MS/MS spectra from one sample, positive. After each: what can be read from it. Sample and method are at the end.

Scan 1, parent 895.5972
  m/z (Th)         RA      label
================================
   895.599        100 C44H88NaO16+ (precursor)
   865.511          3
   639.357          7 C28H56NaO14+
   621.434          3
   375.229          3
   286.272          4
   285.270          5
   284.266          4
   283.263          6 C18H35O2+
   171.138         14 C10H19O2+
   133.086         11
    89.060         28  C4H9O2+
    87.044          6  C4H7O2+
    81.884          3
    63.977          2
ID: [M+Na]+ of C44H88O16; a weak lead is CCCCCCCCCCCCCCCC(=O)OCCOCCOCCOCCOCCOCCOCCOCCOCCOCCOCCOCCOCCOCCO or something close to it. This ion alone may not settle the call. Confidence 0.58. RT = 480 s

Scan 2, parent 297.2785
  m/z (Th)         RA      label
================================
   265.253         70 C18H33O+
   247.242         99  C18H31+
   191.180         21
   177.164         26
   163.148         34  C12H19+
   149.133         63  C11H17+
   139.112         23  C9H15O+
   135.117         82  C10H15+
   125.096         20  C8H13O+
   123.117         26   C9H15+
   121.101         75   C9H13+
   111.117         44   C8H15+
   111.081         28  C7H11O+
   109.101         53   C8H13+
   107.086         51   C8H11+
    97.101         90   C7H13+
    97.065         34   C6H9O+
    95.086         84   C7H11+
    93.070         40    C7H9+
    85.101         33   C6H13+
    83.086         92   C6H11+
    81.070         78    C6H9+
    79.054         17    C6H7+
    71.086         50   C5H11+
    69.070        100    C5H9+
    67.055         31    C5H7+
    57.070         63    C4H9+
    55.055         30    C4H7+
ID: A weak lead: FA 18:1 methyl ester, C19H36O2, [M+H]+. Confidence 0.65. RT = 481 s

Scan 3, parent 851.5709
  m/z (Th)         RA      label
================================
   851.572        100 C42H84NaO15+ (precursor)
   595.333          7 C26H52NaO13+
   564.474          1
   453.199          1
   333.190          1
   285.270          4
   284.268          6
   283.263          4 C18H35O2+
   199.171          2
   177.112          2
   172.142          1
   171.138         27 C10H19O2+
   143.085          1
   133.086          8
   120.156          1
   111.042          1
    97.101          1
    89.060         21  C4H9O2+
    87.044          5  C4H7O2+
    85.101          3   C6H13+
    81.070          1
    73.065          1   C4H9O+
    73.029          2  C3H5O2+
    71.086          2   C5H11+
    67.055          1
    57.070          7    C4H9+
ID: [M+Na]+ of C42H84O15; a weak lead is CCCCCCCCCCCCCCCC(=O)OCCOCCOCCOCCOCCOCCOCCOCCOCCOCCOCCOCCOCCO or something close to it. This ion alone may not settle the call. Confidence 0.69. RT = 481 s

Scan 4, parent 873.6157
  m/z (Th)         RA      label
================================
   284.267          9
   283.263        100 C18H35O2+
   177.113          2
   171.138          3
   133.086         13
    89.060         26  C4H9O2+
    87.044          4  C4H7O2+
    57.070          3
ID: [M+H]+ of C44H88O16; a weak lead is CCCCCCCCCCCCCCCC(=O)OCCOCCOCCOCCOCCOCCOCCOCCOCCOCCOCCOCCOCCOCCO or something close to it. Confidence 0.63. RT = 481 s.
Possible structures for C44H88O16 [M+H]+ (probability): CCCCCCCCCCCCCCCC(=O)OCCOCCOCCOCCOCCOCCOCCOCCOCCOCCOCCOCCOCCOCCO, p=0.63; something else, p=0.37

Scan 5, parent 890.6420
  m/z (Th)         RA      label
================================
   284.267          9
   283.263        100 C18H35O2+
   177.112          3
   133.086         15
    89.060         28  C4H9O2+
    87.044          4  C4H7O2+
ID: [M+NH4]+ of C44H88O16; probably CCCCCCCCCCCCCCCC(=O)OCCOCCOCCOCCOCCOCCOCCOCCOCCOCCOCCOCCOCCOCCO or a near isomer. Confidence 0.73. RT = 481 s.
Possible structures for C44H88O16 [M+NH4]+ (probability): CCCCCCCCCCCCCCCC(=O)OCCOCCOCCOCCOCCOCCOCCOCCOCCOCCOCCOCCOCCOCCO, p=0.73; something else, p=0.27

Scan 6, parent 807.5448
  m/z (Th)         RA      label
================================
   807.546        100 C40H80NaO14+ (precursor)
   804.719          1
   551.305          7 C24H48NaO12+
   500.493          1
   385.355          1
   285.271          2
   284.268          1
   283.262          1
   199.170          5 C12H23O2+
   177.113          1
   171.138          1 C10H19O2+
   133.086          4
   118.043          1
   117.091          1 C6H13O2+
    95.086          1   C7H11+
    90.063          1
    89.060         11  C4H9O2+
    87.044          5  C4H7O2+
    83.975          1
    78.880          1
    73.065          1   C4H9O+
    73.029          1  C3H5O2+
    71.086          1   C5H11+
    69.905          1
    67.054          1    C5H7+
    57.070          1    C4H9+
ID: [M+Na]+ of C40H80O14; a weak lead is CCCCCCCCCCCCCCCC(=O)OCCOCCOCCOCCOCCOCCOCCOCCOCCOCCOCCOCCO or something close to it. This ion alone may not settle the call. Confidence 0.67. RT = 482 s

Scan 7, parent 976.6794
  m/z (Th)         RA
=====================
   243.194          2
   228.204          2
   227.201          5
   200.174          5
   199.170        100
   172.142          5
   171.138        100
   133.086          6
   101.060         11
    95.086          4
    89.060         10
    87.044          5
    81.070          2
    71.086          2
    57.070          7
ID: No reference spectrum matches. No formula scored well. Fragments with one fitting formula: 171.138 C10H19O2+, 101.060 C5H9O2+, 89.060 C4H9O2+, 57.070 C4H9+. RT = 482 s

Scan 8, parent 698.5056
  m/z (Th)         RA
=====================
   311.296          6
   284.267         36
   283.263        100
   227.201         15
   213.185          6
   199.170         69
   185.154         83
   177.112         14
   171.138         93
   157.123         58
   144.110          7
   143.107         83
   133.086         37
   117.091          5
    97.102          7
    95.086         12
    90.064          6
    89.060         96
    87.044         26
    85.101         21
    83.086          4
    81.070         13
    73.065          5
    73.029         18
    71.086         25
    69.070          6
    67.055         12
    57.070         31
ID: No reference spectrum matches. Ranked ion formulas (unconfirmed): C35H72NO12+ (93% of fragment height). Fragments with one fitting formula: 171.138 C10H19O2+, 157.123 C9H17O2+, 143.107 C8H15O2+, 117.091 C6H13O2+, 97.102 C7H13+, 95.086 C7H11+, 89.060 C4H9O2+, 87.044 C4H7O2+, 85.101 C6H13+, 81.070 C6H9+, 73.029 C3H5O2+, 71.086 C5H11+, 69.070 C5H9+, 67.055 C5H7+, 57.070 C4H9+. Often a marker: 89.060 (polyethylene glycol unit); isomers are possible. RT = 483 s

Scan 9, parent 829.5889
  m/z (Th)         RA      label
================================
   284.267          8
   283.263        100 C18H35O2+
   177.113          3
   171.138          3
   133.086         12
    89.060         24  C4H9O2+
    87.044          4
    71.086          2
    57.070          3
ID: [M+H]+ of C42H84O15; a weak lead is CCCCCCCCCCCCCCCC(=O)OCCOCCOCCOCCOCCOCCOCCOCCOCCOCCOCCOCCOCCO or something close to it. Confidence 0.66. RT = 483 s.
Possible structures for C42H84O15 [M+H]+ (probability): CCCCCCCCCCCCCCCC(=O)OCCOCCOCCOCCOCCOCCOCCOCCOCCOCCOCCOCCOCCO, p=0.66; something else, p=0.34

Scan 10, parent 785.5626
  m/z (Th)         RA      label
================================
   284.267          8
   283.263        100 C18H35O2+
   133.086         11
    89.060         21  C4H9O2+
    87.044          2
    57.070          2
ID: [M+H]+ of C40H80O14; probably CCCCCCCCCCCCCCCC(=O)OCCOCCOCCOCCOCCOCCOCCOCCOCCOCCOCCOCCO or a near isomer. Confidence 0.72. RT = 485 s.
Possible structures for C40H80O14 [M+H]+ (probability): CCCCCCCCCCCCCCCC(=O)OCCOCCOCCOCCOCCOCCOCCOCCOCCOCCOCCOCCO, p=0.72; something else, p=0.28

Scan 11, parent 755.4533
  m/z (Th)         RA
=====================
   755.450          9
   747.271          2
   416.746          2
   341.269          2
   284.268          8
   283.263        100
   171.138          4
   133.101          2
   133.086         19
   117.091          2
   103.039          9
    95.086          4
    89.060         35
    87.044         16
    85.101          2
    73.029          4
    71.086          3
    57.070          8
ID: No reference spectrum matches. Ranked ion formulas (unconfirmed): C35H67N2O15+ (84% of fragment height). Fragments with one fitting formula: 103.039 C4H7O3+, 89.060 C4H9O2+, 87.044 C4H7O2+, 57.070 C4H9+. Often a marker: 89.060 (polyethylene glycol unit); isomers are possible. RT = 486 s

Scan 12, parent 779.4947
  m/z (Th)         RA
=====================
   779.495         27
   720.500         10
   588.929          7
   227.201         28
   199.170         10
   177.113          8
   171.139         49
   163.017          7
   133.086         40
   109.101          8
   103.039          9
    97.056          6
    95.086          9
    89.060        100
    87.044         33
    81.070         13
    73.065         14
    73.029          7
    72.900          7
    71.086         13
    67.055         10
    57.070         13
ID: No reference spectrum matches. No formula scored well. Fragments with one fitting formula: 171.139 C10H19O2+, 109.101 C8H13+, 103.039 C4H7O3+, 95.086 C7H11+, 89.060 C4H9O2+, 87.044 C4H7O2+, 81.070 C6H9+, 73.065 C4H9O+, 73.029 C3H5O2+, 71.086 C5H11+, 67.055 C5H7+, 57.070 C4H9+. Often a marker: 89.060 (polyethylene glycol unit); isomers are possible. RT = 487 s

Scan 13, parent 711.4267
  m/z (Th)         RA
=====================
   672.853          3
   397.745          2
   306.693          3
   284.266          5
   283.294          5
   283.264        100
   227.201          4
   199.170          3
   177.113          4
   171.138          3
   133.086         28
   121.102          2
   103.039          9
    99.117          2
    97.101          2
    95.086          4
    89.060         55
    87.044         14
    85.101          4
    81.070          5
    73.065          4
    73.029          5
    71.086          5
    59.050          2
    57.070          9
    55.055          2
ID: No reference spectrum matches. No formula scored well. Fragments with one fitting formula: 103.039 C4H7O3+, 89.060 C4H9O2+, 87.044 C4H7O2+, 73.029 C3H5O2+, 57.070 C4H9+. Often a marker: 89.060 (polyethylene glycol unit); isomers are possible. RT = 488 s

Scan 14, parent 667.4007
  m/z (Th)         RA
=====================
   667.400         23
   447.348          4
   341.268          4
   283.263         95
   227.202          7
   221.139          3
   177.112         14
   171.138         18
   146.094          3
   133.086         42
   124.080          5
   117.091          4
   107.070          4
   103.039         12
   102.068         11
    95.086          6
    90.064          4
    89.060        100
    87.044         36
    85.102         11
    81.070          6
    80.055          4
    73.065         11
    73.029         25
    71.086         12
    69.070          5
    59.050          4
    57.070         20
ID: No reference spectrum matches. Ranked ion formulas (unconfirmed): C31H59N2O13+ (92% of fragment height). Fragments with one fitting formula: 171.138 C10H19O2+, 103.039 C4H7O3+, 95.086 C7H11+, 89.060 C4H9O2+, 87.044 C4H7O2+, 85.102 C6H13+, 81.070 C6H9+, 73.065 C4H9O+, 73.029 C3H5O2+, 71.086 C5H11+, 69.070 C5H9+, 57.070 C4H9+. Often a marker: 89.060 (polyethylene glycol unit); isomers are possible. RT = 490 s

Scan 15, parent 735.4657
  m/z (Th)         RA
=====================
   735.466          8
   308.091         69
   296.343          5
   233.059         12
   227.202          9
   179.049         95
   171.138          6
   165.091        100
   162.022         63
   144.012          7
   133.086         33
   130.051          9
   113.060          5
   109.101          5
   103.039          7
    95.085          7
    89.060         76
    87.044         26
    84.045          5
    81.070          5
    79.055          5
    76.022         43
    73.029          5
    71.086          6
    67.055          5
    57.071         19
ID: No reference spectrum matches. No formula scored well. Fragments with one fitting formula: 171.138 C10H19O2+, 165.091 C10H13O2+, 113.060 C6H9O2+, 109.101 C8H13+, 103.039 C4H7O3+, 95.085 C7H11+, 89.060 C4H9O2+, 87.044 C4H7O2+, 81.070 C6H9+, 73.029 C3H5O2+, 71.086 C5H11+, 67.055 C5H7+, 57.071 C4H9+. Often a marker: 89.060 (polyethylene glycol unit); isomers are possible. RT = 490 s

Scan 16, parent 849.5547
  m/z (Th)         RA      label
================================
   849.557        100 C42H82NaO15+ (precursor)
   609.202          4
   589.667          4
   221.813          4
   199.171          5
   172.142          3
   171.138         14 C10H19O2+
   148.156          3
   133.086          8
    95.085          5   C7H11+
    89.060         29  C4H9O2+
    87.044          7  C4H7O2+
    81.070          5    C6H9+
    79.055          4    C6H7+
    73.065          3   C4H9O+
    59.050         13   C3H7O+
    57.070          5    C4H9+
ID: [M+Na]+ of C42H82O15; a weak lead is CCCCCCCCCC(=O)OCCOCCOCCOCCOCCOCCOCCOCCOCCOCCOCCOCCOC(=O)CCCCCCC or something close to it. This ion alone may not settle the call. Confidence 0.52. RT = 490 s

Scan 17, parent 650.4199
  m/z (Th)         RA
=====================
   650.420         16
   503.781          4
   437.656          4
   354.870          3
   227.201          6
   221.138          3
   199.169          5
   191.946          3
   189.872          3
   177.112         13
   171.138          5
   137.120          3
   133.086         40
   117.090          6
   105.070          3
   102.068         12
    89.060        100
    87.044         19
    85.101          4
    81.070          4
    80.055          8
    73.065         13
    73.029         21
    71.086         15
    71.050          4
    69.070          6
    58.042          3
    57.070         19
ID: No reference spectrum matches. No formula scored well. Fragments with one fitting formula: 171.138 C10H19O2+, 89.060 C4H9O2+, 87.044 C4H7O2+, 73.065 C4H9O+, 73.029 C3H5O2+, 71.086 C5H11+, 69.070 C5H9+, 57.070 C4H9+. Often a marker: 89.060 (polyethylene glycol unit); isomers are possible. RT = 491 s

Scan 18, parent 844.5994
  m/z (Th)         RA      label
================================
   230.147          3
   229.144          5 C12H21O4+
   228.205          6
   227.201         35 C14H27O2+
   200.173          5
   199.169         98 C12H23O2+
   172.142          5
   171.138        100 C10H19O2+
   143.107         32 C8H15O2+
   133.086          4
    89.060          9  C4H9O2+
    87.044          3
    81.070          2
    73.029          2
    71.086          3
    57.070          6    C4H9+
ID: [M+NH4]+ of C42H82O15; a weak lead is CCCCCCCCCC(=O)OCCOCCOCCOCCOCCOCCOCCOCCOCCOCCOCCOCCOC(=O)CCCCCCC or something close to it. Confidence 0.52. RT = 491 s.
Possible structures for C42H82O15 [M+NH4]+ (probability): CCCCCCCCCC(=O)OCCOCCOCCOCCOCCOCCOCCOCCOCCOCCOCCOCCOC(=O)CCCCCCC, p=0.31; CCCCCCCCCC(=O)OCCOCCOCCOCCOCCOCCOCCOCCOCCOCCOCCOCCOC(=O)C(CC)CCCC, p=0.15; CCCCCCCCCCCC(=O)OCCOCCOCCOCCOCCOCCOCCOCCOCCOCCOCCOCCOC(=O)CCCCC, p=0.06; something else, p=0.48

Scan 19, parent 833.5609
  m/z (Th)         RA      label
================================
   833.558         92 C42H82NaO14+ (precursor)
   745.892          9
   395.088          8
   200.172          7
   180.898          6
   177.112         10
   171.138         10 C10H19O2+
   159.962          6
   133.086         27
   117.091         11 C6H13O2+
   105.070          7    C8H9+
    97.102          6
    89.060        100  C4H9O2+
    87.044         25  C4H7O2+
    81.070         10    C6H9+
    69.034          6   C4H5O+
    65.908          6
    65.005          5
    59.050         11   C3H7O+
    57.070          8    C4H9+
ID: [M+Na]+ of C42H82O14; a weak lead is CCCCCCCCC=CCCCCCCCC(=O)OCCOCCOCCOCCOCCOCCOCCOCCOCCOCCOCCOCCO or something close to it. This ion alone may not settle the call. Confidence 0.58. RT = 493 s

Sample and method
Species: Homo sapiens
Acquired on: Q Exactive
This injection: extract: 100% water; material: feces; swab type: S1; method: C18 RP-UHPLC Q Exactive positive
Dataset: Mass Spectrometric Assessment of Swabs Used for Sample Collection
Tags: Swab, metabolomics, GNPS, feces
